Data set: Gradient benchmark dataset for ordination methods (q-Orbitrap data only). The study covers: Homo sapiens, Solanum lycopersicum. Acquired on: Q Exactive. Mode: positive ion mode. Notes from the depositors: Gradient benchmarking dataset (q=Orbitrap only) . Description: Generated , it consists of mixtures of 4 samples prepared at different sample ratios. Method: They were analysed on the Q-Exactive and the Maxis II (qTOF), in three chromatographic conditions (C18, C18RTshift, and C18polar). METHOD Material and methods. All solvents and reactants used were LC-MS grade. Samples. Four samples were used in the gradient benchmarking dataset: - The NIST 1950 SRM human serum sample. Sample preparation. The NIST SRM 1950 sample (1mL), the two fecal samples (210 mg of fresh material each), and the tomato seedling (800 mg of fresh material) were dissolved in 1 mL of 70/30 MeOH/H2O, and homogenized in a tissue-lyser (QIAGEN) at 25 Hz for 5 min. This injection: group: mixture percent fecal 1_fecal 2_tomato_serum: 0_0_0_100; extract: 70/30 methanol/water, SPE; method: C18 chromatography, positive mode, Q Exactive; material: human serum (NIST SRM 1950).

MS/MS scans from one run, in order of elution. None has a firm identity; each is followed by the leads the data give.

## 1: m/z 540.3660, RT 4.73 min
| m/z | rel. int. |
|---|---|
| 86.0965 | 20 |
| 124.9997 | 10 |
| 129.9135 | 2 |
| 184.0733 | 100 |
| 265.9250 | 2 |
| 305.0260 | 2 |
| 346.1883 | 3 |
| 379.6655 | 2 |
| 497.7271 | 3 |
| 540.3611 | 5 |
Assigned ions: 184.0733 C5H15NO4P+, 86.0965 C5H12N+. A weak lead: LPC 18:0;O, C26H54NO8P, [M+H]+.

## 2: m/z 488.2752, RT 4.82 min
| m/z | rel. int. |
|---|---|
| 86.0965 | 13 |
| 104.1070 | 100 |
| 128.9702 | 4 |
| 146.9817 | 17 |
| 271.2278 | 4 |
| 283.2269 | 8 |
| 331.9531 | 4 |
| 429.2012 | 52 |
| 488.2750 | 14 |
Mass differences fit C3H9N to 429.2012. Fragments: 429.2012 C19H35NaO7P+, 104.1070 C5H14NO+. Likely formula C22H44NO7P ([M+Na]+, ion C22H44NNaO7P+). Class: Glycerophospholipids.

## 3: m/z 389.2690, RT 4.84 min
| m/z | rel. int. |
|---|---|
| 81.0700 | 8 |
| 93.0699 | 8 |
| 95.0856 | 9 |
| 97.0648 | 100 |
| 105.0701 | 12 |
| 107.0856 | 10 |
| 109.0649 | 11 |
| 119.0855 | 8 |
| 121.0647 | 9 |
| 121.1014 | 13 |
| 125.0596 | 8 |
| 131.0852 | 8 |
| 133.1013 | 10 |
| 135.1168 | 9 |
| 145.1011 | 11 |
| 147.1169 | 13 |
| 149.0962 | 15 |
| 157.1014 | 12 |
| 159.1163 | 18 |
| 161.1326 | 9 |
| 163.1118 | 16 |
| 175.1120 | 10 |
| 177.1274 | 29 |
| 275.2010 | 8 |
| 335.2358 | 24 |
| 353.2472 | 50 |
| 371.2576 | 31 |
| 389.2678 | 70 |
Mass differences fit H2O to 371.2576, 2 H2O to 353.2472. [M+H]+ of C24H36O4; probably 7alpha-hydroxy-3-oxochol-4-en-24-oate, CC(CCC(=O)O)C1CCC2C3C(O)CC4=CC(=O)CCC4(C)C3CCC12C or a near isomer.
Structure candidates for C24H36O4 [M+H]+, most likely first: 7alpha-hydroxy-3-oxochol-4-en-24-oate, CC(CCC(=O)O)C1CCC2C3C(O)CC4=CC(=O)CCC4(C)C3CCC12C 0.22; 6beta-Hydroxy-3-oxochol-4-en-24-oic Acid, CC(CCC(=O)O)C1CCC2C3CC(O)C4=CC(=O)CCC4(C)C3CCC12C 0.05; CC(CCC(=O)O)C1CCC2C3CCC4=CC(=O)CCC4(C)C3(O)CCC12C 0.04; something else 0.69

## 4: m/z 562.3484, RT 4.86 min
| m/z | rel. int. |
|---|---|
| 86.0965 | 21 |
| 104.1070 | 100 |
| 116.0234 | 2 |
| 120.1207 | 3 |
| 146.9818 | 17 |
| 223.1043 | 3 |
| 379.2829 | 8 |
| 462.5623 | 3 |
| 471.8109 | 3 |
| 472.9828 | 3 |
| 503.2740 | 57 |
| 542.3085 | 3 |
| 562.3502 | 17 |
Mass differences fit C3H9N to 503.2740. Fragments: 503.2740 C23H45NaO8P+, 146.9818 C2H5NaO4P+, 104.1070 C5H14NO+, 86.0965 C5H12N+. A weak lead: LPC 18:0;O, C26H54NO8P, [M+Na]+.

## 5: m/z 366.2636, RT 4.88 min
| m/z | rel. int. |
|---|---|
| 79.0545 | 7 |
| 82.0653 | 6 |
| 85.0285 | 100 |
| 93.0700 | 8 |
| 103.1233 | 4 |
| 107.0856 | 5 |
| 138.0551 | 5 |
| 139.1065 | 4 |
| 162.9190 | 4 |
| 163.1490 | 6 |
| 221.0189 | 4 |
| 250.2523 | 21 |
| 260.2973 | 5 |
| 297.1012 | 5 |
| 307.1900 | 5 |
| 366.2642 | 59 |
Main product ions: 250.2523 C17H32N+, 93.0700 C7H9+, 85.0285 C4H5O2+, 79.0545 C6H7+. Ion formula probably C21H36NO4+.

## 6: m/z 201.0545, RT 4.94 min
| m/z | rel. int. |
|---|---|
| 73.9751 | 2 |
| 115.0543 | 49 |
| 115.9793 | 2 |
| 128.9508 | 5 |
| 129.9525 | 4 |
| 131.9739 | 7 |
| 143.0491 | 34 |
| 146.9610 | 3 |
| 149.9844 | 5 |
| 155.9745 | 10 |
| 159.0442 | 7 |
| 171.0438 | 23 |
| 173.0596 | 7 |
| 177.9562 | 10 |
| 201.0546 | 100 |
Mass differences fit CO to 173.0596, CH2O to 171.0438, C2H2O to 159.0442, C3H2O3 to 115.0543. Fragment formulas: 171.0438 C11H7O2+, 143.0491 C10H7O+, 115.0543 C9H7+. The ion is C12H9O3+. Class: Benzodioxoles.
Structure candidates, most likely first: Piperic Acid, O=C(O)C=CC=Cc1ccc2c(c1)OCO2 as [M+H-H2O]+ 0.30; 4-(1,3-benzodioxol-5-ylmethylidene)cyclobut-2-en-1-one, O=C1C=CC1=Cc1ccc2c(c1)OCO2 as [M+H]+ 0.03; something else 0.67

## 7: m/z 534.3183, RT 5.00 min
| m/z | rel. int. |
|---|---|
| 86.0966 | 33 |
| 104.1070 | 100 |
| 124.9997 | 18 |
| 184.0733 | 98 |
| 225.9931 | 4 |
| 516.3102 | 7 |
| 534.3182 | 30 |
Main product ions: 184.0733 C5H15NO4P+, 124.9997 C2H6O4P+, 104.1070 C5H14NO+, 86.0966 C5H12N+. Likely the lipid PC 18:2 (C26H48NO8P, [M+H]+).

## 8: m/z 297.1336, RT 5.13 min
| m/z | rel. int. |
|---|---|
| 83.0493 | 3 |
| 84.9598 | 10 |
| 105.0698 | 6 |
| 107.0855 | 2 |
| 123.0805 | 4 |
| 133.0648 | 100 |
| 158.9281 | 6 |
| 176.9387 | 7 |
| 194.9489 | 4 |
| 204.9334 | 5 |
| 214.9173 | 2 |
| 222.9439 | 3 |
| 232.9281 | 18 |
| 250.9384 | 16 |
Peaks explained: 133.0648 C9H9O+, 105.0698 C8H9+. Likely formula C15H20O6 ([M+H]+, ion C15H21O6+).

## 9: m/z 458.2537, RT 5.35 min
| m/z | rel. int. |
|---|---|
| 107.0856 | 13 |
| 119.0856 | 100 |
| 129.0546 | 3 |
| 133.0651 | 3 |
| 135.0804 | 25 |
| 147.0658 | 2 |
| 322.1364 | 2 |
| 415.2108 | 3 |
Formula candidates: C26H36NO6+ (score 0.88, explains 83%). Assuming C26H36NO6+: assigned ions: 135.0804 C9H11O+, 119.0856 C9H11+, 107.0856 C8H11+. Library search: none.

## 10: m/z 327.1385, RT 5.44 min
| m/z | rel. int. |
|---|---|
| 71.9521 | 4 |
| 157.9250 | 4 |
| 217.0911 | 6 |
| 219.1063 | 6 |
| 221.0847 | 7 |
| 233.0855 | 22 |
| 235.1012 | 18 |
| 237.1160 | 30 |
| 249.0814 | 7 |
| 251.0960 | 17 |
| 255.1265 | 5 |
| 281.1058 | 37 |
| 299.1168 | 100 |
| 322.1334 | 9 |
Likely calcium adduct ion: CaC17H23N2O2+.

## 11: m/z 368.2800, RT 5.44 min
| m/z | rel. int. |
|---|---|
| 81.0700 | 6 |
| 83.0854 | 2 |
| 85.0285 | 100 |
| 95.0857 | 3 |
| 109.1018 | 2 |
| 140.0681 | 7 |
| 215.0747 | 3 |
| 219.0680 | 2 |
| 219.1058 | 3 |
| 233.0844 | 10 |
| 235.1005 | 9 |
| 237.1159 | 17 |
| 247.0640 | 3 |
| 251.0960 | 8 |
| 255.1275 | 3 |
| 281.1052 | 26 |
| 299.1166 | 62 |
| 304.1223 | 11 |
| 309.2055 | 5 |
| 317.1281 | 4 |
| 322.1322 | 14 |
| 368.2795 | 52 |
Main product ions: 85.0285 C4H5O2+, 81.0700 C6H9+. The ion is C21H38NO4+.

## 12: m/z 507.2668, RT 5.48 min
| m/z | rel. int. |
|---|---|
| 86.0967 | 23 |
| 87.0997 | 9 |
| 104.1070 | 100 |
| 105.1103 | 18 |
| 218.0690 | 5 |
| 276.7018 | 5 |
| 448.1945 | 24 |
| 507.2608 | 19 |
A weak lead: LPC 14:0, C22H46NO7P, [M+K]+. The selected precursor is its M+1 isotope peak.

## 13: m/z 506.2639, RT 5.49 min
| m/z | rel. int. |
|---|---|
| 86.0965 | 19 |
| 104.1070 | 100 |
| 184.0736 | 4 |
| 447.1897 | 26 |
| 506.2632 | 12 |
Mass differences fit C3H9N to 447.1897. Fragments: 447.1897 C19H37KO7P+, 104.1070 C5H14NO+, 86.0965 C5H12N+. A weak lead: LPC 14:0, C22H46NO7P, [M+K]+.

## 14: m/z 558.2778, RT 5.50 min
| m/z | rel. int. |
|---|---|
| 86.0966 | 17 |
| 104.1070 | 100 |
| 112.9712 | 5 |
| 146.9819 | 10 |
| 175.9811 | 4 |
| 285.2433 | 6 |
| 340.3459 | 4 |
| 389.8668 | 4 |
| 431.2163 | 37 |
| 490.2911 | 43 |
Low-mass fragments fit 104.1070 C5H14NO+, 86.0966 C5H12N+. No formula scored well. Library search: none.

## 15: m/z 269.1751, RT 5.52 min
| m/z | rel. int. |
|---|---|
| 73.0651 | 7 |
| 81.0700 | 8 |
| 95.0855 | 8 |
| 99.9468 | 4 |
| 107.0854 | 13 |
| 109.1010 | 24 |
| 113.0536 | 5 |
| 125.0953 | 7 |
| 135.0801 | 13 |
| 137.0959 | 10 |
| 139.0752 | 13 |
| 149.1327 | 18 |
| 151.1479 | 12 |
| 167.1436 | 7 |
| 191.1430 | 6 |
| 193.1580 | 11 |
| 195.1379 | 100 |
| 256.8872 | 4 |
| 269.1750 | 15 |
Likely formula C15H24O4 ([M+H]+, ion C15H25O4+).

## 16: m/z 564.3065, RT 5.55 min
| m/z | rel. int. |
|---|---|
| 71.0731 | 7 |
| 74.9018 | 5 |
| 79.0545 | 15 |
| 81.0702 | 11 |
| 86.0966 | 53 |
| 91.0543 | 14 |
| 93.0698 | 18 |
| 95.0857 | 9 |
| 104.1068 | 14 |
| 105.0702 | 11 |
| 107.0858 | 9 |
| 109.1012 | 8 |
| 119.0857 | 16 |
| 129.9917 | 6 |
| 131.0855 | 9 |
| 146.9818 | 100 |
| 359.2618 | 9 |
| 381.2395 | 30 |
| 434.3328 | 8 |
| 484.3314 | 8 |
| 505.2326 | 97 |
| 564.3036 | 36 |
Mass differences fit C3H9N to 505.2326. Fragment formulas: 505.2326 C25H39NaO7P+, 146.9818 C2H5NaO4P+, 93.0698 C7H9+, 86.0966 C5H12N+. Likely the lipid LPC 20:5 (C28H48NO7P, [M+Na]+).

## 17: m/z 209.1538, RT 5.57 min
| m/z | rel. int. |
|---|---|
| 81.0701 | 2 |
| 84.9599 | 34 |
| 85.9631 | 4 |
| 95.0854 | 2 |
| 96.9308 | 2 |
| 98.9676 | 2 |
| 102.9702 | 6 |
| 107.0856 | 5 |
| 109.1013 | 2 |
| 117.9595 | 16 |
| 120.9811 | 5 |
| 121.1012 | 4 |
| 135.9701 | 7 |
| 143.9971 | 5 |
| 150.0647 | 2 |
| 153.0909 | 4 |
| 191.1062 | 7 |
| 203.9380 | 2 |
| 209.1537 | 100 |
Mass differences fit C4H8 to 153.0909. Ion formula probably C13H21O2+. This spectrum alone may not be enough to confirm it.

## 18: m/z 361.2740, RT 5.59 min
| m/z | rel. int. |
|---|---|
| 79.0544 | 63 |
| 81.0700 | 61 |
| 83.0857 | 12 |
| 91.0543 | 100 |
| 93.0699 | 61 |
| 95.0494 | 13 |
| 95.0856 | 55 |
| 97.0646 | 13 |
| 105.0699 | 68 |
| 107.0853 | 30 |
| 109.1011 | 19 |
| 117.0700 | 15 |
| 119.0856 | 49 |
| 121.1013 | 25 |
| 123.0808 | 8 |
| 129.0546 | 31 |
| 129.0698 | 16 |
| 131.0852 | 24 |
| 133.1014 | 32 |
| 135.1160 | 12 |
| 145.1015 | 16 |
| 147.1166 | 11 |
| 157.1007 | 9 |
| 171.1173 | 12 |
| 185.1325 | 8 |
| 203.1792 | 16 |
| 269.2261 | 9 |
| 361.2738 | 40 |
Assigned ions: 105.0699 C8H9+, 95.0856 C7H11+, 93.0699 C7H9+, 91.0543 C7H7+, 81.0700 C6H9+, 79.0544 C6H7+. Likely formula C23H36O3 ([M+H]+, ion C23H37O3+). Class: Fatty Acyls.
Structure candidates for C23H36O3 [M+H]+, most likely first: O-Arachidonoyl Glycidol, CCCCCC=CCC=CCC=CCC=CCCCC(=O)OCC1CO1 0.17; something else 0.83

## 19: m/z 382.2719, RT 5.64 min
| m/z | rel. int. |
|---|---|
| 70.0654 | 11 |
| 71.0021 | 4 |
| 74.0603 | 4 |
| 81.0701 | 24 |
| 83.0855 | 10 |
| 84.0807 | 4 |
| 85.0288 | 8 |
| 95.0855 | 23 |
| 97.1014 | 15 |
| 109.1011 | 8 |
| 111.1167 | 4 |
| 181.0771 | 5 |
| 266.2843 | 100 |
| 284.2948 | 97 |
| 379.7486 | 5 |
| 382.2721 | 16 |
Mass differences fit H3PO4 to 284.2948. Fragments: 284.2948 C18H38NO+, 97.1014 C7H13+, 95.0855 C7H11+, 83.0855 C6H11+, 81.0701 C6H9+, 70.0654 C4H8N+. The ion is C18H41NO5P+. Class: Sphingolipids.
